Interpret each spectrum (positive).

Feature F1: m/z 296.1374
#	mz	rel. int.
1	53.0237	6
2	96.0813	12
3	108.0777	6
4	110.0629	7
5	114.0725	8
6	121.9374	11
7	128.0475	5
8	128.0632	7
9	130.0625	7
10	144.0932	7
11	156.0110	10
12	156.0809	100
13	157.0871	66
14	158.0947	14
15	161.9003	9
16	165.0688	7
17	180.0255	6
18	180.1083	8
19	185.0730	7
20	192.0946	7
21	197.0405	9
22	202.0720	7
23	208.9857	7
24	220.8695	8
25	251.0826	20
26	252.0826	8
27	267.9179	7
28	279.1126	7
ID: Best ion formula, uncertain: C17H18N3O2+. RT 2.9 min.
Peak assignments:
m/z 96.0813 C6H10N+
m/z 128.0475 C9H6N+
m/z 130.0625 C4H8N3O2+
m/z 156.0809 C11H10N+
m/z 158.0947 C11H12N+
m/z 165.0688 C13H9+
m/z 251.0826 C15H11N2O2+
m/z 279.1126 C17H15N2O2+

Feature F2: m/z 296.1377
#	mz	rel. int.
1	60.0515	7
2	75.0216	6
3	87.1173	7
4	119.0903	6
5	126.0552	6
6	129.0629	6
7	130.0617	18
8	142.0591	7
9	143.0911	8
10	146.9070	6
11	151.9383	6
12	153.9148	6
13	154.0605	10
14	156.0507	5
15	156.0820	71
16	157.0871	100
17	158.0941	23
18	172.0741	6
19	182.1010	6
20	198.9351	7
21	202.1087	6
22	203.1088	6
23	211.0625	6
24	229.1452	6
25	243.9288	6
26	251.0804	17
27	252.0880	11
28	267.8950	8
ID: Best ion formula, uncertain: C17H18N3O2+. RT 2.9 min.
Peak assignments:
m/z 126.0552 C6H8NO2+
m/z 130.0617 C4H8N3O2+
m/z 142.0591 C5H8N3O2+
m/z 154.0605 C6H8N3O2+
m/z 156.0820 C11H10N+
m/z 158.0941 C11H12N+
m/z 172.0741 C11H10NO+
m/z 251.0804 C15H11N2O2+

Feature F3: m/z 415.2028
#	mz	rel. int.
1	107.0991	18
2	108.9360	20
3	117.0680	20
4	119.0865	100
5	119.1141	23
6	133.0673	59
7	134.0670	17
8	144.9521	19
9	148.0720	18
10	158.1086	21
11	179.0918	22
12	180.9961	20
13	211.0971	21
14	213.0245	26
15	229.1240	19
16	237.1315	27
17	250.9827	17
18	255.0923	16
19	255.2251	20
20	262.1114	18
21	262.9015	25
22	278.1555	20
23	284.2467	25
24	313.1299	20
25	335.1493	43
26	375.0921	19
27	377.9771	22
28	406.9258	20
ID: Best ion formula, uncertain: C26H27N2O3+. This scan alone may not settle the call. RT 5.5 min.
Peak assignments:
m/z 117.0680 C9H9+
m/z 119.0865 C9H11+
m/z 229.1240 C15H17O2+
m/z 255.0923 C18H11N2+
m/z 278.1555 C19H20NO+
m/z 313.1299 C21H17N2O+

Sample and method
Mass spectrometer: maXis
This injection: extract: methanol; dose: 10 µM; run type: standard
Project: NIH Pharmacologically Active Library
